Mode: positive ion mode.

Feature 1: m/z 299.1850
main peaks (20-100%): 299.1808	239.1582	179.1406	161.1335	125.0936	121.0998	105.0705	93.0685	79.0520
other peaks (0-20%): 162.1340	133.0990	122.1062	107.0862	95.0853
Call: Tentative composition C16H27O5+. Eluted at 3.5 min.

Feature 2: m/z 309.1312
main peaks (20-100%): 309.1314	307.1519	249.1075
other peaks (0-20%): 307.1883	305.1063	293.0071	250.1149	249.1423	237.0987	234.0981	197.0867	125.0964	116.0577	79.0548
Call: Losses from the precursor: C2H5NO2 to 234.0981. No formula scored well. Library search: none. Eluted at 3.5 min.

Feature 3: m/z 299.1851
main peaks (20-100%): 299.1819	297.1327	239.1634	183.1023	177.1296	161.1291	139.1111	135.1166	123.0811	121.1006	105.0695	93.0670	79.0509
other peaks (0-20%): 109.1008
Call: [M+H]+ of C16H26O5; best candidate, uncertain: Artemether, COC1OC2OC3(C)CCC4C(C)CCC(C1C)C24OO3. Eluted at 3.5 min.

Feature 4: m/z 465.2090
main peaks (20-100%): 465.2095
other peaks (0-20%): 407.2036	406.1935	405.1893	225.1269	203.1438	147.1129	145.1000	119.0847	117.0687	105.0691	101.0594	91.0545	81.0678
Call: Tentative composition C22H34NaO9+. Eluted at 3.6 min.
Fragment ions: 91.0545 C7H7+; 101.0594 C5H9O2+; 105.0691 C8H9+; 117.0687 C9H9+; 119.0847 C9H11+; 145.1000 C11H13+; 225.1269 C16H17O+; 405.1893 C22H29O7+ (loss of H5NaO2); 465.2095 C22H34NaO9+ (precursor)

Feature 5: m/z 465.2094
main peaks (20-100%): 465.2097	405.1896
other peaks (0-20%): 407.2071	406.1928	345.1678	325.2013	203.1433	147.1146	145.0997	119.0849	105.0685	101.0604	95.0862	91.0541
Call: Tentative composition C22H34NaO9+. Eluted at 3.6 min.
Fragment ions: 91.0541 C7H7+; 105.0685 C8H9+; 119.0849 C9H11+; 145.0997 C11H13+; 345.1678 C20H25O5+; 405.1896 C22H29O7+ (loss of H5NaO2); 465.2097 C22H34NaO9+ (precursor)

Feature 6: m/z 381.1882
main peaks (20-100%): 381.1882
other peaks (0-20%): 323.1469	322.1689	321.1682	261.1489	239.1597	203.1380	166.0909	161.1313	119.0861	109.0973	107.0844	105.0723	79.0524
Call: Tentative composition C18H30NaO7+. Eluted at 3.6 min.

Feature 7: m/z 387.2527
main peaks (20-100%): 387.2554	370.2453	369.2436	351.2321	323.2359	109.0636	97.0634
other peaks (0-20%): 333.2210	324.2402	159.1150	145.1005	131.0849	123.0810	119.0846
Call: Ion C24H35O4+, likely [M+H]+ of C24H34O4; structure open. Likely class: Steroids and steroid derivatives. Eluted at 3.6 min.
Structure candidates for C24H34O4 [M+H]+, most likely first: 3,12-Dioxochol-4-en-24-oic Acid, CC(CCC(=O)O)C1CCC2C3CCC4=CC(=O)CCC4(C)C3CC(=O)C12C (0.40); CC12CCC(=O)C=C1CCC1C2CCC2(C)C1C1CCC1C2(O)CCC(=O)O (0.03); other (0.57)
Fragment ions: 97.0634 C6H9O+; 109.0636 C7H9O+; 119.0846 C9H11+; 131.0849 C10H11+; 145.1005 C11H13+; 159.1150 C12H15+; 323.2359 C23H31O+ (loss of CH2O2 + H2O); 333.2210 C24H29O+ (loss of 3 H2O); 387.2554 C24H35O4+ (precursor)

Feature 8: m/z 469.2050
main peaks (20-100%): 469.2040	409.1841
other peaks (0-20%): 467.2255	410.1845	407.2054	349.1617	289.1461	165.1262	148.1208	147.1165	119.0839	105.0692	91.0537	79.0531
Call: Small ions: 147.1165 C11H15+, 105.0692 C8H9+, 91.0537 C7H7+, 79.0531 C6H7+. Possible markers: 91.0537 (benzyl or tropylium). No formula scored well. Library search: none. Eluted at 3.7 min.

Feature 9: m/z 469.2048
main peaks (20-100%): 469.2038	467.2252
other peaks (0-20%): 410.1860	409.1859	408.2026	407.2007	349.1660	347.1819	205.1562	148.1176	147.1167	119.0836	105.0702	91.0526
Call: Small ions: 147.1167 C11H15+, 105.0702 C8H9+. No formula scored well. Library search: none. Eluted at 3.7 min.

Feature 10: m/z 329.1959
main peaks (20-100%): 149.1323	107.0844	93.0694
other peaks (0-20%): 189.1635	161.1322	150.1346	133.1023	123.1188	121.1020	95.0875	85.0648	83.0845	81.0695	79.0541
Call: Ion C17H29O6+, likely [M+H]+ of C17H28O6; structure open. Likely class: Carboxylic acids and derivatives. Eluted at 3.9 min.
Fragment ions: 79.0541 C6H7+; 81.0695 C6H9+; 83.0845 C6H11+; 85.0648 C5H9O+; 93.0694 C7H9+; 107.0844 C8H11+; 149.1323 C11H17+; 161.1322 C12H17+; 189.1635 C14H21+

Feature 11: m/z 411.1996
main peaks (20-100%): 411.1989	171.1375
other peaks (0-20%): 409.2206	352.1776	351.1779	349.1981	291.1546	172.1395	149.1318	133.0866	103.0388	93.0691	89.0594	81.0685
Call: Ion C19H32NaO8+, likely [M+Na]+ of C19H32O8; structure open. Likely class: Carboxylic acids and derivatives. This scan alone may not settle the call. Eluted at 3.9 min.
Fragment ions: 81.0685 C6H9+; 89.0594 C4H9O2+; 93.0691 C7H9+; 103.0388 C4H7O3+; 149.1318 C11H17+; 171.1375 C10H19O2+; 291.1546 C15H24NaO4+; 349.1981 C18H30NaO5+ (loss of CH2O3); 411.1989 C19H32NaO8+ (precursor)

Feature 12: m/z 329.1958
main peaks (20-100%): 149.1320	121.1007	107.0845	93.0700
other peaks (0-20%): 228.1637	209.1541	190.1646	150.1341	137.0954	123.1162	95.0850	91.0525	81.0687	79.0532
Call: Ion C17H29O6+, likely [M+H]+ of C17H28O6; structure open. Likely class: Carboxylic acids and derivatives. Eluted at 3.9 min.
Fragment ions: 79.0532 C6H7+; 81.0687 C6H9+; 93.0700 C7H9+; 95.0850 C7H11+; 107.0845 C8H11+; 121.1007 C9H13+; 123.1162 C9H15+; 137.0954 C9H13O+; 149.1320 C11H17+

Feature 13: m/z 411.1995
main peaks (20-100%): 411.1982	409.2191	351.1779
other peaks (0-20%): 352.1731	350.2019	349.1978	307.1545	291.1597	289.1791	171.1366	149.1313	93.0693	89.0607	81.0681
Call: Ion C19H32NaO8+, likely [M+Na]+ of C19H32O8; structure open. Eluted at 3.9 min.

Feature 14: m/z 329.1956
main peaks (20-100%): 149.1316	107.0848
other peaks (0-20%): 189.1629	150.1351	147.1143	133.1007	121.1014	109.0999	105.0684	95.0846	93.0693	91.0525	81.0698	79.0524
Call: Ion C17H29O6+, likely [M+H]+ of C17H28O6; structure open. Likely class: Carboxylic acids and derivatives. Eluted at 4.0 min.
Fragment ions: 81.0698 C6H9+; 93.0693 C7H9+; 95.0846 C7H11+; 105.0684 C8H9+; 107.0848 C8H11+; 109.0999 C8H13+; 121.1014 C9H13+; 133.1007 C10H13+; 149.1316 C11H17+; 189.1629 C14H21+

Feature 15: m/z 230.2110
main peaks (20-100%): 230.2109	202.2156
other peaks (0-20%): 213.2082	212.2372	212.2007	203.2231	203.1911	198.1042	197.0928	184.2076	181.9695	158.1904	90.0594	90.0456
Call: Ion C13H28NO2+, likely [M+H]+ of C13H27NO2; structure open. This scan alone may not settle the call. Eluted at 4.0 min.
Fragment ions: 202.2156 C12H28NO+ (loss of CO); 212.2007 C13H26NO+ (loss of H2O); 230.2109 C13H28NO2+ (precursor)

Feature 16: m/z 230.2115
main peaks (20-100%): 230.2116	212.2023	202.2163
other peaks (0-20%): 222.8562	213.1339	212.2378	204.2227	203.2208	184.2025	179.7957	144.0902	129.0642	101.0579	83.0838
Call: Ion C13H28NO2+, likely [M+H]+ of C13H27NO2; structure open. This scan alone may not settle the call. Eluted at 4.0 min.
Fragment ions: 202.2163 C12H28NO+ (loss of CO); 230.2116 C13H28NO2+ (precursor)

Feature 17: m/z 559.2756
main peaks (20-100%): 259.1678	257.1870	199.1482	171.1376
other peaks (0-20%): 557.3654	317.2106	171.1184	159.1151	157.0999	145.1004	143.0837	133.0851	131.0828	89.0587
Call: Tentative composition C27H43O12+. Eluted at 4.1 min.
Fragment ions: 89.0587 C4H9O2+; 133.0851 C6H13O3+; 145.1004 C11H13+; 157.0999 C12H13+; 159.1151 C12H15+; 171.1376 C10H19O2+; 199.1482 C15H19+; 257.1870 C18H25O+; 259.1678 C17H23O2+; 317.2106 C20H29O3+

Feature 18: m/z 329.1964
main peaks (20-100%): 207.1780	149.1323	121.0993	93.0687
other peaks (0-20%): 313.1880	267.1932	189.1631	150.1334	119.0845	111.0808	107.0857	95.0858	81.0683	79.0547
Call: Tentative composition C17H29O6+. Eluted at 4.1 min.
Structure candidates for C17H28O6 [M+H]+, most likely first: 2-(1-adamantylmethoxy)-6-(hydroxymethyl)oxane-3,4,5-triol, OCC1OC(OCC23CC4CC(CC(C4)C2)C3)C(O)C(O)C1O (0.19); C=C(C)C1CC=C(C)C(COC2OC(CO)C(O)C(O)C2O)C1 (0.07); CC1C=C2CC(C)CC(OC3OC(CO)C(O)C(O)C3O)(C2)C1 (0.04); other (0.70)
Fragment ions: 79.0547 C6H7+; 93.0687 C7H9+; 95.0858 C7H11+; 107.0857 C8H11+; 111.0808 C7H11O+; 119.0845 C9H11+; 149.1323 C11H17+; 189.1631 C14H21+; 267.1932 C16H27O3+ (loss of CH2O3)

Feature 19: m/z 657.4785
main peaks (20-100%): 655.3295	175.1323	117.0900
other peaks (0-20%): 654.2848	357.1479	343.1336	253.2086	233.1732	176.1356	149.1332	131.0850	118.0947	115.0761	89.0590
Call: Likely PPG (11), CC(O)COC(C)COC(C)COC(C)COC(C)COC(C)COC(C)COC(C)COC(C)COC(C)COC(C)CO (C33H68O12, [M+H]+). Likely class: Organooxygen compounds. Eluted at 4.1 min.
Structure candidates for C33H68O12 [M+H]+, most likely first: PPG (11), CC(O)COC(C)COC(C)COC(C)COC(C)COC(C)COC(C)COC(C)COC(C)COC(C)COC(C)CO (0.76); other (0.24)
Fragment ions: 89.0590 C4H9O2+ (*COC(C)CO); 117.0900 C6H13O2+; 131.0850 C10H11+; 175.1323 C9H19O3+; 233.1732 C12H25O4+

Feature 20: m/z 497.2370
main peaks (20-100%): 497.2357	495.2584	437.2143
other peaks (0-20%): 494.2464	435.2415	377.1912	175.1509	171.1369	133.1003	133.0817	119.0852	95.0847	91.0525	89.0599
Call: Tentative composition C23H38NaO10+. Another ion of the same compound would help confirm this. Eluted at 4.1 min.
Fragment ions: 89.0599 C4H9O2+; 95.0847 C7H11+; 119.0852 C9H11+; 133.1003 C10H13+; 171.1369 C10H19O2+; 377.1912 C19H30NaO6+; 497.2357 C23H38NaO10+ (precursor)

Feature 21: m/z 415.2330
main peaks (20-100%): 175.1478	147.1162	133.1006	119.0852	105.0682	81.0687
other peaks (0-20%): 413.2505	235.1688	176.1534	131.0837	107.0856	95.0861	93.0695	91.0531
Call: Ion C21H35O8+, likely [M+H]+ of C21H34O8; structure open. Eluted at 4.1 min.
Structure candidates for C21H34O8 [M+H]+, most likely first: CC(=O)OC(C)C=CC1=C(C)CC(OC2OC(CO)C(O)C(O)C2O)CC1(C)C (in silico) (0.11); other (0.89)
Fragment ions: 81.0687 C6H9+; 91.0531 C7H7+; 93.0695 C7H9+; 107.0856 C8H11+; 119.0852 C9H11+; 133.1006 C10H13+; 147.1162 C11H15+; 175.1478 C13H19+; 235.1688 C15H23O2+

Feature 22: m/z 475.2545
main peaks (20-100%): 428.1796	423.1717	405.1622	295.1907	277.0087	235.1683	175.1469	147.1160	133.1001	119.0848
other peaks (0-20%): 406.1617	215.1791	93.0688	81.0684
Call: Tentative composition C23H39O10+. Another ion of the same compound would help confirm this. Eluted at 4.1 min.
Fragment ions: 93.0688 C7H9+; 119.0848 C9H11+; 133.1001 C10H13+; 147.1160 C11H15+; 175.1469 C13H19+; 215.1791 C16H23+; 235.1683 C15H23O2+

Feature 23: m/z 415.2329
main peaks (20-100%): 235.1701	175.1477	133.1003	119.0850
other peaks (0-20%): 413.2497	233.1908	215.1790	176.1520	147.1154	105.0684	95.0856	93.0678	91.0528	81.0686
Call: Ion C21H35O8+, likely [M+H]+ of C21H34O8; structure open. Eluted at 4.1 min.
Structure candidates for C21H34O8 [M+H]+, most likely first: CC(=O)OC(C)C=CC1=C(C)CC(OC2OC(CO)C(O)C(O)C2O)CC1(C)C (in silico) (0.11); other (0.89)
Fragment ions: 81.0686 C6H9+; 91.0528 C7H7+; 95.0856 C7H11+; 105.0684 C8H9+; 119.0850 C9H11+; 133.1003 C10H13+; 147.1154 C11H15+; 175.1477 C13H19+; 215.1790 C16H23+

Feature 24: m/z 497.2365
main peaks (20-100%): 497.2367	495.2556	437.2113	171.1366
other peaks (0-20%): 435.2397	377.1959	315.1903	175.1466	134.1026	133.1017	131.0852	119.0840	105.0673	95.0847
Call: Losses from the precursor: C2H4O2 to 437.2113. Small ions: 131.0852 C10H11+, 119.0840 C9H11+, 95.0847 C7H11+. No formula scored well. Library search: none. Eluted at 4.1 min.

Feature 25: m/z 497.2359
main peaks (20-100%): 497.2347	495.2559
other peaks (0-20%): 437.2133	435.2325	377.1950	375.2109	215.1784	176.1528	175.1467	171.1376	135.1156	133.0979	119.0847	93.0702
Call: Tentative composition C23H38NaO10+. Eluted at 4.1 min.

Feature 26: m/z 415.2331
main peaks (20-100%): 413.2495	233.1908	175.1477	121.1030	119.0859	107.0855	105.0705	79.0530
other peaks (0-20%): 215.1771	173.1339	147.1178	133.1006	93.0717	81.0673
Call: Tentative composition C21H35O8+. This scan alone may not settle the call. Eluted at 4.1 min.

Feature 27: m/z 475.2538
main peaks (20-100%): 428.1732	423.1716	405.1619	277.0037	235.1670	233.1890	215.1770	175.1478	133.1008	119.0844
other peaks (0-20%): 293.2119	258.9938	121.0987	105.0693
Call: Tentative composition C23H39O10+. Another ion of the same compound would help confirm this. Eluted at 4.1 min.

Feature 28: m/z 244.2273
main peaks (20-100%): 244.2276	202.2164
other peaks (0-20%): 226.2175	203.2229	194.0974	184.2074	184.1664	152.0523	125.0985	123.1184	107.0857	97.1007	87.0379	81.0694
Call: Losses from the precursor: C2H2O to 202.2164. Candidate ion formulas, none certain: C14H30NO2+, score 0.80. If right, neutral C14H29NO2, [M+H]+. Assuming C14H30NO2+: assigned ions: 202.2164 C12H28NO+, 81.0694 C6H9+. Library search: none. Eluted at 4.1 min.

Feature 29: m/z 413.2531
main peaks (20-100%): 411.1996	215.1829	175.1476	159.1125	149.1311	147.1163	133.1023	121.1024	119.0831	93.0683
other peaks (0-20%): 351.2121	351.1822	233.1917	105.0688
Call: Tentative composition C22H37O7+. This scan alone may not settle the call. Eluted at 4.1 min.

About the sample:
Species: Homo sapiens
Instrument: maXis
Sample metadata: treatment: diet with more than 30 types of plants; method: maXis QTOF LC-MS
Data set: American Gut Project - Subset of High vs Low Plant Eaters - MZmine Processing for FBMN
